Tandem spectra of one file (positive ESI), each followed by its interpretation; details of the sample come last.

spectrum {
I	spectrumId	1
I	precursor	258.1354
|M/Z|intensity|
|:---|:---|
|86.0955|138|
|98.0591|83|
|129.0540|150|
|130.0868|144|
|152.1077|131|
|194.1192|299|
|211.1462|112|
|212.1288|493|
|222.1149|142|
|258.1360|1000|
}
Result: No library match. No formula scored well. Neutral losses: CH2O2 to 212.1288, CH2O2 + H2O to 194.1192. Small ions: 152.1077 C9H14NO+, 130.0868 C6H12NO2+. tR 2.9 min.

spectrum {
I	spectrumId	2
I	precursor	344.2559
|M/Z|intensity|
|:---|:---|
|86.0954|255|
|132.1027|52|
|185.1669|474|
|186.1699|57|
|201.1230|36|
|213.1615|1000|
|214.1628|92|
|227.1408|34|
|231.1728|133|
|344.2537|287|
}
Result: Composition C17H34N3O4+; not identified further. A better scan would help confirm this. tR 2.9 min.

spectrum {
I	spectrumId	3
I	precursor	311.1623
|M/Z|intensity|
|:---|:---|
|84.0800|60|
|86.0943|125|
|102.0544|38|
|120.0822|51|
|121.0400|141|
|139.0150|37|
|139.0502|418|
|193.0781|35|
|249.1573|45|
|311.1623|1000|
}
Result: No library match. No formula scored well. Small ions: 102.0544 C4H8NO2+, 84.0800 C5H10N+. tR 2.9 min.

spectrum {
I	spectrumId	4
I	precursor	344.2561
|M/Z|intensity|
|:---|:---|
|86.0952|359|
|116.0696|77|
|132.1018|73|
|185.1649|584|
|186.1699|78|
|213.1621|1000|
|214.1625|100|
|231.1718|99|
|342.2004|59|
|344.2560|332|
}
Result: Composition C17H34N3O4+; not identified further. tR 2.9 min.

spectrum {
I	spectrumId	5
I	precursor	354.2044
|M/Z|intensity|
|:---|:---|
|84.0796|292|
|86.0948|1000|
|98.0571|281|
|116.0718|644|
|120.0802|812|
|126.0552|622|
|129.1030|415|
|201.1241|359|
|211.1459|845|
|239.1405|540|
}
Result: Ion formula probably C17H28N3O5+. Another ion of the same compound would help confirm this. tR 2.9 min.

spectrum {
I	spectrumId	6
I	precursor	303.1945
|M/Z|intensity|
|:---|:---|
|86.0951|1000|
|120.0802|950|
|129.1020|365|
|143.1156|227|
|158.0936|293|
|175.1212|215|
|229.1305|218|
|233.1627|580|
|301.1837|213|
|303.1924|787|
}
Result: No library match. No formula scored well. tR 3.0 min.

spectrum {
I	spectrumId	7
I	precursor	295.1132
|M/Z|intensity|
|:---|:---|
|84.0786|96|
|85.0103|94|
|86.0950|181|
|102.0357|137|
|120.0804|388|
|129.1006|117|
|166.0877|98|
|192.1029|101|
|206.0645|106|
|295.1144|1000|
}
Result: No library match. No formula scored well. tR 3.0 min.

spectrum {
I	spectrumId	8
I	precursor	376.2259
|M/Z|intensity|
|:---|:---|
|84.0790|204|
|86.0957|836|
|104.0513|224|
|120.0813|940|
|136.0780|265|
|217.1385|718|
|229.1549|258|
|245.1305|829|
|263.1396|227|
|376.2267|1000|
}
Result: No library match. No formula scored well. Small ions: 120.0813 C8H10N+, 86.0957 C5H12N+. Often a marker: 120.0813 (phenylalanine immonium), 86.0957 (leucine or isoleucine immonium); isomers are possible. tR 3.0 min.

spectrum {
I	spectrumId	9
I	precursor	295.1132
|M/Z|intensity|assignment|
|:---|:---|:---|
|85.0112|74|C4H5S+|
|86.0949|118||
|102.0366|266|C4H8NS+|
|120.0813|390|C8H10N+|
|166.0864|258|C9H12NO2+|
|192.1039|113||
|206.0638|127|C11H12NOS+ (loss of C3H7NO2)|
|249.1041|52||
|293.1393|55||
|295.1125|1000|precursor|
}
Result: Ion C14H19N2O3S+, likely [M+H]+ of C14H18N2O3S; structure open. A better scan would help confirm this. tR 3.0 min.

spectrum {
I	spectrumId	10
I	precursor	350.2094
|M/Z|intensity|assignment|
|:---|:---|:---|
|86.0957|620|C5H12N+|
|120.0806|1000|C8H10N+|
|121.0818|95||
|132.1007|132||
|157.1356|337||
|185.1303|377||
|191.1181|213|C11H15N2O+|
|203.1399|199|C9H19N2O3+|
|219.1139|595|C12H15N2O2+|
|350.2108|374|precursor|
}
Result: [M+H]+ of C18H27N3O4; a weak lead is Ala-Leu-Phe, CC(C)CC(NC(=O)C(C)N)C(=O)NC(Cc1ccccc1)C(=O)O or something close to it. tR 3.0 min.
Structure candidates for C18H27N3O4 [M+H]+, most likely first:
Ala-Leu-Phe, CC(C)CC(NC(=O)C(C)N)C(=O)NC(Cc1ccccc1)C(=O)O: 0.40
Ala-Ile-Phe, CCC(C)C(NC(=O)C(C)N)C(=O)NC(Cc1ccccc1)C(=O)O: 0.04
Ala-Phe-Leu, CC(C)CC(NC(=O)C(Cc1ccccc1)NC(=O)C(C)N)C(=O)O: 0.03
not listed: 0.53

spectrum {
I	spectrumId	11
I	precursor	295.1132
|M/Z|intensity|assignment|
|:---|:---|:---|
|85.0102|208|C4H5S+|
|86.0944|77||
|102.0369|309|C4H8NS+|
|117.0711|79|C9H9+|
|120.0815|238|C8H10N+|
|146.0964|86|C10H12N+|
|154.1281|61||
|166.0859|344|C9H12NO2+|
|192.1049|99||
|295.1129|1000|precursor|
}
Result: Ion C14H19N2O3S+, likely [M+H]+ of C14H18N2O3S; structure open. A better scan would help confirm this. tR 3.0 min.

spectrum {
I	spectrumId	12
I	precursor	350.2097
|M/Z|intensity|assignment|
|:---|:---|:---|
|86.0952|552||
|120.0809|1000|C8H10N+|
|132.1029|167|C6H14NO2+|
|147.1122|115|C6H15N2O2+|
|157.1338|431|C8H17N2O+|
|166.0844|221||
|185.1306|400||
|191.1184|175|C11H15N2O+|
|219.1168|455|C17H15+|
|350.2083|314|precursor|
}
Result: Ion C18H28N3O4+, likely [M+H]+ of C18H27N3O4; structure open. tR 3.0 min.
Structure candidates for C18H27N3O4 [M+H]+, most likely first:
Leu-Ala-Phe, CC(C)CC(N)C(=O)NC(C)C(=O)NC(Cc1ccccc1)C(=O)O: 0.07
Ala-Leu-Phe, CC(C)CC(NC(=O)C(C)N)C(=O)NC(Cc1ccccc1)C(=O)O: 0.06
Ile-Ala-Phe, CCC(C)C(N)C(=O)NC(C)C(=O)NC(Cc1ccccc1)C(=O)O: 0.05
Ala-Ile-Phe, CCC(C)C(NC(=O)C(C)N)C(=O)NC(Cc1ccccc1)C(=O)O: 0.04
not listed: 0.78

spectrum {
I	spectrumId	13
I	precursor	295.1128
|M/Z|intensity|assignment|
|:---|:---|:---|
|85.0104|75|C4H5S+|
|86.0951|81||
|102.0356|202||
|120.0813|320|C8H10N+|
|154.1295|69||
|166.0867|236|C9H12NO2+|
|192.1035|208||
|206.0669|72||
|249.1062|105|C13H17N2OS+ (loss of CH2O2)|
|295.1134|1000|precursor|
}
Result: Ion C14H19N2O3S+, likely [M+H]+ of C14H18N2O3S; structure open. A better scan would help confirm this. tR 3.0 min.

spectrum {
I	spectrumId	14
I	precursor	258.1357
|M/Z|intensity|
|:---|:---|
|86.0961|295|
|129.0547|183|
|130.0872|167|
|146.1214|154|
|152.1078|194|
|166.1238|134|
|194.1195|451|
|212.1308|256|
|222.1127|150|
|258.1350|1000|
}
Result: Ion formula probably C12H20NO5+. A better scan would help confirm this. tR 3.0 min.

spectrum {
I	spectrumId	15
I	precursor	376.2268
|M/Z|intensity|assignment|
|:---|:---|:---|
|86.0957|247|C5H12N+|
|120.0811|463|C8H10N+|
|172.1178|261||
|217.1387|615||
|229.1573|481|C14H19N3+•|
|233.1653|117|C14H21N2O+|
|245.1329|528|C19H17+|
|245.1870|140|C12H25N2O3+|
|246.1374|123||
|376.2260|1000|precursor|
}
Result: Ion formula probably C20H30N3O4+. A better scan would help confirm this. tR 3.1 min.
Structure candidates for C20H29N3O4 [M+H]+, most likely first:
Ile-Phe-Pro, CCC(C)C(N)C(=O)NC(Cc1ccccc1)C(=O)N1CCCC1C(=O)O: 0.09
Leu-Phe-Pro, CC(C)CC(N)C(=O)NC(Cc1ccccc1)C(=O)N1CCCC1C(=O)O: 0.09
Phe-Leu-Pro, CC(C)CC(NC(=O)C(N)Cc1ccccc1)C(=O)N1CCCC1C(=O)O: 0.06
Phe-Ile-Pro, CCC(C)C(NC(=O)C(N)Cc1ccccc1)C(=O)N1CCCC1C(=O)O: 0.05
Phe-Pro-Ile, CCC(C)C(NC(=O)C1CCCN1C(=O)C(N)Cc1ccccc1)C(=O)O: 0.05
not listed: 0.66

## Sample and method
Sample origin: Mus musculus
Acquired on: maXis
Preparation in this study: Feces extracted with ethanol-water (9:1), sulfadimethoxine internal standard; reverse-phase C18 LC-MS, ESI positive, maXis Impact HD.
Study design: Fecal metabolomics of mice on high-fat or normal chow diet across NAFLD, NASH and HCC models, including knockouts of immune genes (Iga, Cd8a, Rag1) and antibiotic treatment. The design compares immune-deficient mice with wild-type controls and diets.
Sample: material: feces; antibiotics: none; extract: ethanol-water (9:1); method: reverse phase C18, ESI positive, maXis Impact HD; genotype: Iga knockout; strain: C57Bl/6; time: 11 months; health: obese no IgA; treatment: high-fat diet
Study: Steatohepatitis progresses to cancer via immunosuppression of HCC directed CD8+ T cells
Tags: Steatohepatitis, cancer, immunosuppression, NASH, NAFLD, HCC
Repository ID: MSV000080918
